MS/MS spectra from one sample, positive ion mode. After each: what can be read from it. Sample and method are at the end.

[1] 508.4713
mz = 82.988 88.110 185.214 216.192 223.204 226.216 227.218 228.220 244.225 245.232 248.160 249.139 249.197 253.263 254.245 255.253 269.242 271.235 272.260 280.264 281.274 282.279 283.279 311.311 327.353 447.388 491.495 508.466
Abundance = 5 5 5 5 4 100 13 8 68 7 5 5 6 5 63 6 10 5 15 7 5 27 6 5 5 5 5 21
Probably Cer 32:2;O2, C32H61NO3, as [M+H]+. Confidence 0.87. RT 588 s.
Annotated peaks: 508.466 C32H62NO3+ precursor; 282.279 C18H36NO+; 280.264 C18H34NO+; 272.260 C16H34NO2+; 254.245 C16H32NO+; 244.225 C14H30NO2+; 226.216 C14H28NO+; 223.204 C15H27O+

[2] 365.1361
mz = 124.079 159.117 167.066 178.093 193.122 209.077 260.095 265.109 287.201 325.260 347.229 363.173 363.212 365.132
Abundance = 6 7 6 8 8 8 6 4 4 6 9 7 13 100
Ion formula C20H22NaO5+; adduct and structure open. Another ion of the same compound would help confirm this. RT 589 s.

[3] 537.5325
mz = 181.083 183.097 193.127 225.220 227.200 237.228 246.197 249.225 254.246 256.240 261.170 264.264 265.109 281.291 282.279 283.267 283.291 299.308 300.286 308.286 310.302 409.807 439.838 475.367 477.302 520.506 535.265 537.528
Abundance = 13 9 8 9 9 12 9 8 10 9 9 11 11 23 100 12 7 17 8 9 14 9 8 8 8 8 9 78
Ranked ion formulas (unconfirmed): C34H69N2O2+ (43% of fragment height). RT 590 s.

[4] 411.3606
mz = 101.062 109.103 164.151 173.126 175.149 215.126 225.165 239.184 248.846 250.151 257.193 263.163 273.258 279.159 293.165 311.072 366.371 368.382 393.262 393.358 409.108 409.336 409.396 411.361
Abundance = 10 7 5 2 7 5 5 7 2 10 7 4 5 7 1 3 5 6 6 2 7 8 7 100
Tentative composition C29H47O+. A better scan would help confirm this. RT 591 s.

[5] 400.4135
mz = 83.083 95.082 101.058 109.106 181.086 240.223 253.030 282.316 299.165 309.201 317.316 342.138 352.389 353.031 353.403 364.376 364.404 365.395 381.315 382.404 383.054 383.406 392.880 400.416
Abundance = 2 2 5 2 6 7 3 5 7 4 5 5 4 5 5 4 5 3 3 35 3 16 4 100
Tentative composition C25H54NO2+. RT 591 s.

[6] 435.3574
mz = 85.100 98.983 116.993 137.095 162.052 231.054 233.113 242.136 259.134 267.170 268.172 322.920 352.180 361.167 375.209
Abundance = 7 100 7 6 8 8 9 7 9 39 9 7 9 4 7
Likely Tris(2-ethylhexyl)phosphate, CCCCC(CC)COP(=O)(OCC(CC)CCCC)OCC(CC)CCCC or a close isomer (C24H51O4P, [M+H]+). A better scan would help confirm this. Confidence 0.73. RT 592 s.
Structure candidates for C24H51O4P [M+H]+, most likely first: Tris(2-ethylhexyl)phosphate, CCCCC(CC)COP(=O)(OCC(CC)CCCC)OCC(CC)CCCC (17%); something else (83%)
Annotated peaks: 267.170 C12H28O4P+; 137.095 C9H13O+; 98.983 H4O4P+

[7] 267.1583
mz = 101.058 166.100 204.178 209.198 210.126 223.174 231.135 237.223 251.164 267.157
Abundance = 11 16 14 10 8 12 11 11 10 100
Tentative composition C15H23O4+. RT 592 s.

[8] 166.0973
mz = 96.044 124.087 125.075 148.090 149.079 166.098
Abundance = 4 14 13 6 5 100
C8H12N3O+; most likely C8H11N3O as [M+H]+. No structure assigned. RT 595 s.

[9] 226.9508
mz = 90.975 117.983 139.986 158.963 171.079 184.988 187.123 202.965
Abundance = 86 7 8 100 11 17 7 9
Likely salt cluster ion: C3HO4F3Na3+. A better scan would help confirm this. Confidence 0.95. RT 596 s.

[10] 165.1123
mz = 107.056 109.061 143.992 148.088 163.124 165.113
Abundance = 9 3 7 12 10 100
Ion formula C8H13N4+; adduct and structure open. A better scan would help confirm this. RT 596 s.

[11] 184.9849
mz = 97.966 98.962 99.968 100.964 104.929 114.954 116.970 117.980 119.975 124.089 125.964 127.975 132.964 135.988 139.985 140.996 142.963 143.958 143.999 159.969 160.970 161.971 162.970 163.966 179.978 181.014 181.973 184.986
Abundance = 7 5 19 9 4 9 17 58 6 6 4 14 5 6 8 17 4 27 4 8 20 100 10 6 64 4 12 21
Likely inorganic or metal-containing ion. Confidence 0.80. RT 597 s.

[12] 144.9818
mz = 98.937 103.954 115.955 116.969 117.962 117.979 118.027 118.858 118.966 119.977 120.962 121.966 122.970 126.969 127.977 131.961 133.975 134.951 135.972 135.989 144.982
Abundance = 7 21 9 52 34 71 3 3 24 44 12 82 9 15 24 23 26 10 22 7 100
Likely inorganic or metal-containing ion. Confidence 0.80. RT 597 s.

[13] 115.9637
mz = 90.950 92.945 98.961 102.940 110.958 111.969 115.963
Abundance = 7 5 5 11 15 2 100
Likely inorganic or metal-containing ion. A better scan would help confirm this. Confidence 0.69. RT 597 s.

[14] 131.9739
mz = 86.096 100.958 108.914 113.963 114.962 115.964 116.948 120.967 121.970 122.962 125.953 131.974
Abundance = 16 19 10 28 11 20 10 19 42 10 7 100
Likely inorganic or metal-containing ion. A better scan would help confirm this. Confidence 0.69. RT 598 s.

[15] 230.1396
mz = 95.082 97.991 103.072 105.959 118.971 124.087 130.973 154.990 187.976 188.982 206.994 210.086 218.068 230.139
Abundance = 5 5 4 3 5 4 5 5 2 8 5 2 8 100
Tentative composition C12H16N5+. Another ion of the same compound would help confirm this. RT 598 s.

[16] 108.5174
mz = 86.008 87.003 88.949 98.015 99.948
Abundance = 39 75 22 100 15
Likely inorganic or metal-containing ion. A better scan would help confirm this. Confidence 0.78. RT 598 s.

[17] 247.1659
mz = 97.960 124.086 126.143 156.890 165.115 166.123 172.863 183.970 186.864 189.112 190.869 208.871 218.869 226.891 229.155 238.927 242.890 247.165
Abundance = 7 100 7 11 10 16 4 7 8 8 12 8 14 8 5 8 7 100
Tentative composition C12H19N6+. A better scan would help confirm this. Confidence 0.85. RT 599 s.
Annotated peaks: 247.165 C12H19N6+ precursor; 189.112 C10H13N4+ (loss of C2H6N2); 124.086 C6H10N3+

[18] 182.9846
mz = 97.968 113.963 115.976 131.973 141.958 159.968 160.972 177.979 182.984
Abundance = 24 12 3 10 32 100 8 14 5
Likely inorganic or metal-containing ion. Confidence 0.80. RT 600 s.

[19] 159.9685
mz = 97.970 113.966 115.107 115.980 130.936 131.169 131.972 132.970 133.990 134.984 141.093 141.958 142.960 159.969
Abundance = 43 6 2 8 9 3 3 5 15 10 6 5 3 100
Tentative composition C4H2NO4S+. A better scan would help confirm this. Confidence 0.66. RT 600 s.
Annotated peaks: 159.969 C4H2NO4S+ precursor; 141.958 C4NO3S+ (loss of H2O); 115.980 C3H2NO2S+ (loss of CO2); 97.970 C3NOS+ (loss of CH2O3)

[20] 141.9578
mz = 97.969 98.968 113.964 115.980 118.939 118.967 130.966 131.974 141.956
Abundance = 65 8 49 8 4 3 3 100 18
Likely inorganic or metal-containing ion. Confidence 0.80. RT 600 s.

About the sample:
Sample origin: Homo sapiens
Mass spectrometer: maXis
Preparation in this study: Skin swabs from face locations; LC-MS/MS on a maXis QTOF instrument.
Material: facial skin swab
Treatment: Colgate facial cleanser
Time: day 1, 8 hours after first use
Project: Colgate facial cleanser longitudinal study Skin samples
